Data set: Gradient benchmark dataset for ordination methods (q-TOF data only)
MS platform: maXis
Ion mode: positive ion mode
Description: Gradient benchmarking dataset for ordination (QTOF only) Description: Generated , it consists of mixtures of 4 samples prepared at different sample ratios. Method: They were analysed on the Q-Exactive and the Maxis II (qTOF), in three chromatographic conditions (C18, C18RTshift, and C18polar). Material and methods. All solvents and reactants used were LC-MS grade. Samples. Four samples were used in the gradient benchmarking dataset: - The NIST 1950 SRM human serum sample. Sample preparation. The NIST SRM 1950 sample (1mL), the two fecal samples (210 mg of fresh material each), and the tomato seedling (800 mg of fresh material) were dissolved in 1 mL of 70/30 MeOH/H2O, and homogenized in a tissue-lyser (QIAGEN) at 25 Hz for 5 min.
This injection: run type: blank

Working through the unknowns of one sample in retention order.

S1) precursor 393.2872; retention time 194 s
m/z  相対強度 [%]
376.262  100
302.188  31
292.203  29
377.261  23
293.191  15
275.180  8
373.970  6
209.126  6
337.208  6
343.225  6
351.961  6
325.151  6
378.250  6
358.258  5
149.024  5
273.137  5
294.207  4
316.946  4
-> Tentatively CC(C)(C)C(=O)Nc1cc(NC(=O)C(C)(C)C)cc(NC(=O)C(C)(C)C)c1 or a related isomer (C21H33N3O3, [M+NH4]+). Class: Benzene and substituted derivatives. Confidence 0.51.
Assigned peaks: 376.262: C21H34N3O3+ loss of NH3; 292.203: C16H26N3O2+ loss of C5H11NO; 209.126: C11H17N2O2+ loss of C10H20N2O; 149.024: C8H5O3+
Possible structures for C21H33N3O3 [M+NH4]+ (probability): 0.38 CC(C)(C)C(=O)Nc1cc(NC(=O)C(C)(C)C)cc(NC(=O)C(C)(C)C)c1; 0.05 N-[3,5-bis(2-methylbutanoylamino)phenyl]-2-methylbutanamide, CCC(C)C(=O)Nc1cc(NC(=O)C(C)CC)cc(NC(=O)C(C)CC)c1; 0.57 none of these

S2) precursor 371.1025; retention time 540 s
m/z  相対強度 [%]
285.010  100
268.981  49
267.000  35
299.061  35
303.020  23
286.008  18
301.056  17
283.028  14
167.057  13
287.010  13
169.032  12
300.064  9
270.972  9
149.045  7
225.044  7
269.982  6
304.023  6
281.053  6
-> Likely siloxane background ion. Confidence 0.95.

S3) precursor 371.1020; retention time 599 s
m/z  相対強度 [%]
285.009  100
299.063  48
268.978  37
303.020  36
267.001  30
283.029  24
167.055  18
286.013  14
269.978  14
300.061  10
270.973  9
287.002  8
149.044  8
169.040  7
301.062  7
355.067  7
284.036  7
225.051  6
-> Likely siloxane background ion. Confidence 0.95.

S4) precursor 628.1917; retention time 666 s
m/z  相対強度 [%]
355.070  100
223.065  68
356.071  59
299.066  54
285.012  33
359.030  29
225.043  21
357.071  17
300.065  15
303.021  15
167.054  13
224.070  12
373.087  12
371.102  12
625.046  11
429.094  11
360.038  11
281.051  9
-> Likely siloxane background ion. Confidence 0.95.

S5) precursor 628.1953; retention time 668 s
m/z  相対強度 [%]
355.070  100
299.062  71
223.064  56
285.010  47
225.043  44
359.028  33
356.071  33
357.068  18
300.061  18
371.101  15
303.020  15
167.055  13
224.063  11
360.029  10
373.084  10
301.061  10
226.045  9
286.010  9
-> Likely siloxane background ion. Confidence 0.95.

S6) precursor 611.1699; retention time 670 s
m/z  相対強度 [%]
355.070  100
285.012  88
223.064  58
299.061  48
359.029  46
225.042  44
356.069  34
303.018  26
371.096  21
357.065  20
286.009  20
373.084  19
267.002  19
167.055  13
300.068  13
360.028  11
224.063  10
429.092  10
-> Likely siloxane background ion. Confidence 0.95.

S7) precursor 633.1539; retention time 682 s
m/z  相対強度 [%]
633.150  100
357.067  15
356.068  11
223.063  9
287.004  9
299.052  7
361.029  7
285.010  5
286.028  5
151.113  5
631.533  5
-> Likely siloxane background ion. This scan alone may not settle the call. Confidence 0.91.

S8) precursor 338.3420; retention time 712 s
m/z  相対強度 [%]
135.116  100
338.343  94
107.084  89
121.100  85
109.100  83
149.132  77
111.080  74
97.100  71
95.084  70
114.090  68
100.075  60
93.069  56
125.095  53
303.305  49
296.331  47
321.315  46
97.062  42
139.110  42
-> Likely formula C22H43NO ([M+H]+, ion C22H44NO+). Class: Fatty Acyls. Confidence 0.97.
Assigned peaks: 338.343: C22H44NO+ precursor; 321.315: C22H41O+ loss of NH3; 303.305: C22H39+ loss of H2O + NH3; 296.331: C20H42N+ loss of C2H2O; 149.132: C11H17+ loss of C11H27NO; 139.110: C9H15O+ loss of C13H29N; 135.116: C10H15+; 125.095: C8H13O+; 121.100: C9H13+; 114.090: C6H12NO+; 111.080: C7H11O+; 109.100: C8H13+; 107.084: C8H11+; 100.075: C5H10NO+; 97.100: C7H13+; 95.084: C7H11+; 93.069: C7H9+

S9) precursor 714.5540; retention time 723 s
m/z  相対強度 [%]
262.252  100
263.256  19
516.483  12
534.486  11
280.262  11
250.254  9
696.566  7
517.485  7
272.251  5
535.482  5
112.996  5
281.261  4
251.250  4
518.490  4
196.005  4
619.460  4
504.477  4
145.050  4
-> Likely formula C40H75NO9 ([M+H]+, ion C40H76NO9+). Class: Sphingolipids. Confidence 0.95.
Assigned peaks: 535.482: C38H63O+ loss of C2H13NO8; 534.486: C34H64NO3+ loss of C6H12O6; 517.485: C31H65O5+ loss of C9H11NO4; 516.483: C34H62NO2+ loss of C6H14O7; 280.262: C18H34NO+; 262.252: C18H32N+; 250.254: C17H32N+

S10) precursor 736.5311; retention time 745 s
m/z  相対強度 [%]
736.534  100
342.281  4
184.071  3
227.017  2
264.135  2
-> A weak lead: PC O-34:6, C42H74NO7P, [M+H]+. This scan alone may not settle the call. Confidence 0.64.
Assigned peaks: 736.534: C42H75NO7P+ precursor; 342.281: C23H36NO+; 184.071: C5H15NO4P+

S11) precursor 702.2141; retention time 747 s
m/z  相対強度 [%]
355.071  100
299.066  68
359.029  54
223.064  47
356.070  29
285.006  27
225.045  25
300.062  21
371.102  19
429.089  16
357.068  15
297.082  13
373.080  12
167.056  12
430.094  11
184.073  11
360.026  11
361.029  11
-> Likely siloxane background ion. Confidence 0.95.

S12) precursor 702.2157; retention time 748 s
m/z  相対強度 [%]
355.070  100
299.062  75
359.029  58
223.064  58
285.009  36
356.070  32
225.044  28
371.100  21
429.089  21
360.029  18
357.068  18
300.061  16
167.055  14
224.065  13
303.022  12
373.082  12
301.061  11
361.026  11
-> Likely siloxane background ion. Confidence 0.95.

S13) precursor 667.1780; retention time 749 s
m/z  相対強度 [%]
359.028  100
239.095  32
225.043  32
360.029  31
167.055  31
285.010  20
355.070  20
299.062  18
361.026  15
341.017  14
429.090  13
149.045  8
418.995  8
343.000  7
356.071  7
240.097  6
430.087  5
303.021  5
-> Likely siloxane background ion. Confidence 0.95.

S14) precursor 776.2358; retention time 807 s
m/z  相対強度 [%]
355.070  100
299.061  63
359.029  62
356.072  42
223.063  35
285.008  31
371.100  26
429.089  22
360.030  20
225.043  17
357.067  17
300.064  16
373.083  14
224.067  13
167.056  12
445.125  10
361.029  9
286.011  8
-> Likely siloxane background ion. Confidence 0.95.

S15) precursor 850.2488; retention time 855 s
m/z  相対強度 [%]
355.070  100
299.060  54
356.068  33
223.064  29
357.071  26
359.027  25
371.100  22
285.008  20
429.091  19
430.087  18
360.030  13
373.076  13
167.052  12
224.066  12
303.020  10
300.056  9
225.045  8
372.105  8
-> Likely siloxane background ion. Confidence 0.95.

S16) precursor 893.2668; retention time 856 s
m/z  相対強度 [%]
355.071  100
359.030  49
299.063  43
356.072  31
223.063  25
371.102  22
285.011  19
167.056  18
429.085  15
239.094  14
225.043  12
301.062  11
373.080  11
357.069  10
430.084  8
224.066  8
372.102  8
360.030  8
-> Likely siloxane background ion. Confidence 0.95.

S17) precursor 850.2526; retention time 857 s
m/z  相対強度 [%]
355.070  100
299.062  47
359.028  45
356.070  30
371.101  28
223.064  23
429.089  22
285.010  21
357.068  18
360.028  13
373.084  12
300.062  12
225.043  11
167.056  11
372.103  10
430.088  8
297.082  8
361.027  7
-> Likely siloxane background ion. Confidence 0.95.

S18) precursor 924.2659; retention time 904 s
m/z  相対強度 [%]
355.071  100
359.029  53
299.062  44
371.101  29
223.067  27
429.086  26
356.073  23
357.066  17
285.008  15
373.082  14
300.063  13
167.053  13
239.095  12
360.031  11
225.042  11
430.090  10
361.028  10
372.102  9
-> Likely siloxane background ion. Confidence 0.95.

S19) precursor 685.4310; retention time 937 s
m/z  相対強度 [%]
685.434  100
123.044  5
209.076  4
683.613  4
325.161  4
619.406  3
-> Ion formula probably C42H63NaO4P+. This ion alone may not settle the call.
